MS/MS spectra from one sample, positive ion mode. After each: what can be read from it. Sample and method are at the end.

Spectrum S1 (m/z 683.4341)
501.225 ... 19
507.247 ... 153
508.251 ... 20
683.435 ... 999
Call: Ion formula probably C35H64NaO11+. Another ion of the same compound would help confirm this. tR 449 s.

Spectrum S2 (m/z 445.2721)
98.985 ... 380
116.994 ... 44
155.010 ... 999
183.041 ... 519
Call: Ion formula probably C23H42O6P+. Another ion of the same compound would help confirm this. Estimated probability 0.56. tR 442 s.

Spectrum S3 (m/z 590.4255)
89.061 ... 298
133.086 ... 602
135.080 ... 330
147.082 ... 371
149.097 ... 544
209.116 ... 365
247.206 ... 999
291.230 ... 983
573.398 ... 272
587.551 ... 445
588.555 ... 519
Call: Tentatively CCCCCCCCCc1ccc(OCCOCCOCCOCCOCCOCCOCCOCCO)cc1 (C31H56O9, [M+NH4]+). Estimated probability 0.67. tR 462 s.
Ranked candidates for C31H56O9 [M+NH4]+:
  CCCCCCCCCc1ccc(OCCOCCOCCOCCOCCOCCOCCOCCO)cc1 67%
  not listed 33%

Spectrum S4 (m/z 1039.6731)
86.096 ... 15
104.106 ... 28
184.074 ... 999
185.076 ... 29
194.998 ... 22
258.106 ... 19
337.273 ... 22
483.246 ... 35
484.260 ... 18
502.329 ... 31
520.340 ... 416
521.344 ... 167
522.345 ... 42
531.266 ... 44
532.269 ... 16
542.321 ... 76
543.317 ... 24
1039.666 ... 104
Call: Ion formula probably C52H101N2O14P2+. Class: Glycerophospholipids. Estimated probability 0.84. tR 403 s.

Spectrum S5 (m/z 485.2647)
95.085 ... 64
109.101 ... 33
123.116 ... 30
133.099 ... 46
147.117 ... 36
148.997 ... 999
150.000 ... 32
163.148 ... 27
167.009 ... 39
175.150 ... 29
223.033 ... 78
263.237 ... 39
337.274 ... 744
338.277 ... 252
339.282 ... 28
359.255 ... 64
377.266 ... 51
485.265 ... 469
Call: [M+Na]+ of C23H43O7P; a weak lead is CCCCCC=CCC=CCCCCCCCC(=O)OCC(O)COP(=O)(O)OCC or something close to it. Estimated probability 0.52. tR 439 s.
Ranked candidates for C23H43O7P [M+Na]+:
  CCCCCC=CCC=CCCCCCCCC(=O)OCC(O)COP(=O)(O)OCC 35%
  CCCCCC=CCC=CCCCCCCCC(=O)OCC(O)COP(=O)(OC)OC (in silico) 7%
  not listed 58%

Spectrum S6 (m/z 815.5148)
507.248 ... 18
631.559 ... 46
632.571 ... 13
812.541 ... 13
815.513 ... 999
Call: Likely formula C41H76O14 ([M+Na]+, ion C41H76NaO14+). Another ion of the same compound would help confirm this. Estimated probability 0.72. tR 450 s.

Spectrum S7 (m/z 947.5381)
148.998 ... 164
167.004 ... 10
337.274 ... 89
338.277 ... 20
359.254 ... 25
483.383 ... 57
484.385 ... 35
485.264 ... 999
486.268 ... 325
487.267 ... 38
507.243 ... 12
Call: Ion formula probably C46H86NaO14P2+. Estimated probability 0.85. tR 444 s.

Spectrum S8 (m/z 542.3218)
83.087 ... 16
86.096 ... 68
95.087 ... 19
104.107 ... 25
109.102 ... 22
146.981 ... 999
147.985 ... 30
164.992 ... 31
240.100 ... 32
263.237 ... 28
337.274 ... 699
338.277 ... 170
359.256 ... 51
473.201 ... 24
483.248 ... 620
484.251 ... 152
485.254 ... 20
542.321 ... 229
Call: Likely formula C26H50NO7P ([M+Na]+, ion C26H50NNaO7P+). Estimated probability 1.00. tR 402 s.

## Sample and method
Source given for the study: food metagenome
Mass spectrometer: maXis
Study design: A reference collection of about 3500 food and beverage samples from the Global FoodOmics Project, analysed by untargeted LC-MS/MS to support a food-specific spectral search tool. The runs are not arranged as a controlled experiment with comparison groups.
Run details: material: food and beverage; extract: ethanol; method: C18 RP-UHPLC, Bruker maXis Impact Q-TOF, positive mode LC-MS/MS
Dataset: Global Foodomics dataset 3500
Tags: food
